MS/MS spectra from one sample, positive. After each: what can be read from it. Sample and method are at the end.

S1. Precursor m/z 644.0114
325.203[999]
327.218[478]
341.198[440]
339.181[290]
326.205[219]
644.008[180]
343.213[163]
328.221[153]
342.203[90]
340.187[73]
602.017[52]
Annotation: Likely inorganic or metal-containing ion. This scan alone may not settle the call. Retention 0.0 min.

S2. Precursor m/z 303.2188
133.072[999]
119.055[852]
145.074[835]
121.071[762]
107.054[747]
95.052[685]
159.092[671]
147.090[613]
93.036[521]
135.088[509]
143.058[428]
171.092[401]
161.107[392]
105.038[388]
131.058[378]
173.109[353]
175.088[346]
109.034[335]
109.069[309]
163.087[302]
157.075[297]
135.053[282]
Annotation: By mass alone: 171.092 C11H11N2+, 161.107 C10H13N2+, 159.092 C10H11N2+. Commonly read as 159.092 (tryptophan immonium), though other structures fit. Retention 0.0 min.

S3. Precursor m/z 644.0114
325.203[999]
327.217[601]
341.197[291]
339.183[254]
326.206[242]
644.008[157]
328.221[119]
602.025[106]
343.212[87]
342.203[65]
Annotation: Likely inorganic or metal-containing ion. This scan alone may not settle the call. Retention 0.0 min.

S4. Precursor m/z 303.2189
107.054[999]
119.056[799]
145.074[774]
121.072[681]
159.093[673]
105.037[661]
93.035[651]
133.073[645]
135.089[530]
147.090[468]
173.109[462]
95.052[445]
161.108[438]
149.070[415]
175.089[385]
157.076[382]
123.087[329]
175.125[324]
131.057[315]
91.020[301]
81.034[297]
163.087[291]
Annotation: By mass alone: 157.076 C10H9N2+, 81.034 C5H5O+. Retention 0.1 min.

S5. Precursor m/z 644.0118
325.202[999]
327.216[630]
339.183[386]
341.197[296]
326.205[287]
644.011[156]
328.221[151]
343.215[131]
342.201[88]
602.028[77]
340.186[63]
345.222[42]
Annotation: Likely inorganic or metal-containing ion. This scan alone may not settle the call. Retention 0.1 min.

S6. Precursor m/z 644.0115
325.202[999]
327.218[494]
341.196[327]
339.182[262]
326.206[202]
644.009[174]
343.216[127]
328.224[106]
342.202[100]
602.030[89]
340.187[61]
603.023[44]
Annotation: Likely inorganic or metal-containing ion. This scan alone may not settle the call. Retention 0.1 min.

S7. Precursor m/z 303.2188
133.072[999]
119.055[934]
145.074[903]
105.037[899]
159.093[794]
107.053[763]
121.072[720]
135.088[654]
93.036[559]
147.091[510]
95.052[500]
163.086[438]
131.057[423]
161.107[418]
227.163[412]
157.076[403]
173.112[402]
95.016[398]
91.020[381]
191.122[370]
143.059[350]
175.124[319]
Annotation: By mass alone: 161.107 C10H13N2+, 157.076 C10H9N2+. Retention 0.1 min.

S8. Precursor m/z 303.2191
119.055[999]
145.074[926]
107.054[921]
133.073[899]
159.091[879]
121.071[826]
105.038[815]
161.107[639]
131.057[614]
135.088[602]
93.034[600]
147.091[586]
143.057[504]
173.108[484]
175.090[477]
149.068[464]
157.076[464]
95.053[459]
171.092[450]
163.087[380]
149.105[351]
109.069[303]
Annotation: By mass alone: 159.091 C10H11N2+, 157.076 C10H9N2+, 147.091 C9H11N2+. Commonly read as 159.091 (tryptophan immonium), though other structures fit. Retention 0.4 min.

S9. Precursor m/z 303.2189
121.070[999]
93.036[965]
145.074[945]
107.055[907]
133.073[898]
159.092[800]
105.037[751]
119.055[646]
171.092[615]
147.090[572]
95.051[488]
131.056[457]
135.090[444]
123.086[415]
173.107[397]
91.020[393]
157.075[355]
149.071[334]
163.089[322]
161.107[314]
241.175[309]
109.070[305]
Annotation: By mass alone: 173.107 C11H13N2+, 171.092 C11H11N2+, 161.107 C10H13N2+, 159.092 C10H11N2+. Commonly read as 159.092 (tryptophan immonium), though other structures fit. Retention 0.5 min.

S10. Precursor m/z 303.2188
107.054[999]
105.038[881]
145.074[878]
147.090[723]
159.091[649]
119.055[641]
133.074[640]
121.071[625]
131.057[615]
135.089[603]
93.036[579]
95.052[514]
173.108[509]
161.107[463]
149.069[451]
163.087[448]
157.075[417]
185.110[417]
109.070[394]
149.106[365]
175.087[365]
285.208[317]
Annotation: Neutral losses: H2O to 285.208. By mass alone: 161.107 C10H13N2+. Retention 0.7 min.

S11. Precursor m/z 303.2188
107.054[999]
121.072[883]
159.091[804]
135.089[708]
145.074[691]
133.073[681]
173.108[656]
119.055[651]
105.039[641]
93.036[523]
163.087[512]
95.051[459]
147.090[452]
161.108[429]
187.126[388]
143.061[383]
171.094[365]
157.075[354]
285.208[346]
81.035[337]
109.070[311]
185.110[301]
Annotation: Neutral losses: H2O to 285.208. By mass alone: 173.108 C11H13N2+, 143.061 C9H7N2+. Retention 0.7 min.

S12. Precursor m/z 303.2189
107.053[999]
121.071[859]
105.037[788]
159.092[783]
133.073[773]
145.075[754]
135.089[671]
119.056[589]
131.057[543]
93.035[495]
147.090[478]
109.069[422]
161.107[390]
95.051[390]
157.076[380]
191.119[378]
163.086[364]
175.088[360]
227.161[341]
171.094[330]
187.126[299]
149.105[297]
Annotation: By mass alone: 161.107 C10H13N2+, 159.092 C10H11N2+, 157.076 C10H9N2+. Commonly read as 159.092 (tryptophan immonium), though other structures fit. Retention 0.7 min.

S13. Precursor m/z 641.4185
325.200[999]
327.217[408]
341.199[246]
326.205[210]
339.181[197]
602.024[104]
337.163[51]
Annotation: Ranked ion formulas (unconfirmed): C37H57N2O7+ (score 0.10, explains 86%). Retention 1.2 min.

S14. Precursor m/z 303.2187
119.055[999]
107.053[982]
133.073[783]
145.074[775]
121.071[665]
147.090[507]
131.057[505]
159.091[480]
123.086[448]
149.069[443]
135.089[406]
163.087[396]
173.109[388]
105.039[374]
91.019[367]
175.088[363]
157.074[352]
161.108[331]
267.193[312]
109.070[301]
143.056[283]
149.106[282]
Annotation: Not annotated. Retention 1.3 min.

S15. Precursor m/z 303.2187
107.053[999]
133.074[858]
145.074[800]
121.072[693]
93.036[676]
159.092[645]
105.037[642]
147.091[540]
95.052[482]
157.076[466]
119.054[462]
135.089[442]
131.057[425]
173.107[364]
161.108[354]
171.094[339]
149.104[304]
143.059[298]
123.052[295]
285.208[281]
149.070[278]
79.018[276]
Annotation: Neutral losses: H2O to 285.208. By mass alone: 173.107 C11H13N2+, 159.092 C10H11N2+, 157.076 C10H9N2+, 79.018 C5H3O+. Commonly read as 159.092 (tryptophan immonium), though other structures fit. Retention 1.4 min.

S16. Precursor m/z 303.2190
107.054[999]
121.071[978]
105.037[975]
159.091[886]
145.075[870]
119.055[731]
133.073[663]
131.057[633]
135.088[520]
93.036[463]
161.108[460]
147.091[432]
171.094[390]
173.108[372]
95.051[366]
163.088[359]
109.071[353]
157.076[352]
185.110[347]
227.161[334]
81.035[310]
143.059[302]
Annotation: By mass alone: 173.108 C11H13N2+, 157.076 C10H9N2+. Retention 2.0 min.

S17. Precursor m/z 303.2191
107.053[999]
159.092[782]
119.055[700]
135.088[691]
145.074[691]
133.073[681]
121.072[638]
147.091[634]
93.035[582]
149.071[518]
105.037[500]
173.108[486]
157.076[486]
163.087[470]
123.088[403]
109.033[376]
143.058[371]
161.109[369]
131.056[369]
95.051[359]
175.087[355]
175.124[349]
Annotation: By mass alone: 173.108 C11H13N2+, 157.076 C10H9N2+. Retention 2.0 min.

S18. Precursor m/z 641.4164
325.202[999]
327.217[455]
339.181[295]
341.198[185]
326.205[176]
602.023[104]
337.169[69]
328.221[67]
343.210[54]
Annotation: Ranked ion formulas (unconfirmed): C37H57N2O7+ (score 0.10, explains 81%). Retention 2.1 min.

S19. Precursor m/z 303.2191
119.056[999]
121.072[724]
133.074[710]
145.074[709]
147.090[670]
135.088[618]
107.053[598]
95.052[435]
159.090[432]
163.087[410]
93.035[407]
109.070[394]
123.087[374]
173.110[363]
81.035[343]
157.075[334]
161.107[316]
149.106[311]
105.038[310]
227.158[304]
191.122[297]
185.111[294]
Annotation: By mass alone: 161.107 C10H13N2+. Retention 2.6 min.

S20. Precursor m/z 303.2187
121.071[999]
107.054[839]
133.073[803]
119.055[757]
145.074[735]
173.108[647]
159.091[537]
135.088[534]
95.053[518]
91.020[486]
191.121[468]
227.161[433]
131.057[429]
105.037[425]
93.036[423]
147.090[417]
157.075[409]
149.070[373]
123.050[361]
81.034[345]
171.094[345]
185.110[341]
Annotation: By mass alone: 81.034 C5H5O+. Retention 3.2 min.

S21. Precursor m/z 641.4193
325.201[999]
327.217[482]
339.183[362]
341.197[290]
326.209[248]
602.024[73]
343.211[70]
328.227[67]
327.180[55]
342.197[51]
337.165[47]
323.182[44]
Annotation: Best ion formula, uncertain: C40H58NaO5+. Another ion of the same compound would help confirm this. Retention 3.3 min.
Assigned peaks: 323.182 C16H28NaO5+ | 325.201 C18H29O5+ | 326.209 C18H30O5+• | 327.217 C18H31O5+

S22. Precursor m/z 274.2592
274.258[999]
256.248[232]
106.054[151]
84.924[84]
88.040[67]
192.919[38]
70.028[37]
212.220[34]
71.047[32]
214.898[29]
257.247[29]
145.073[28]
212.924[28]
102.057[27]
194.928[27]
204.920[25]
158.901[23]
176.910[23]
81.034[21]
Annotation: Neutral losses: H2O to 256.248. By mass alone: 70.028 C3H4NO+. Retention 3.7 min.

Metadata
MS platform: maXis
Sample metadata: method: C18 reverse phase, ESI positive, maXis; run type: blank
Data set: Sarcophyton coral samples from Palau
Accession: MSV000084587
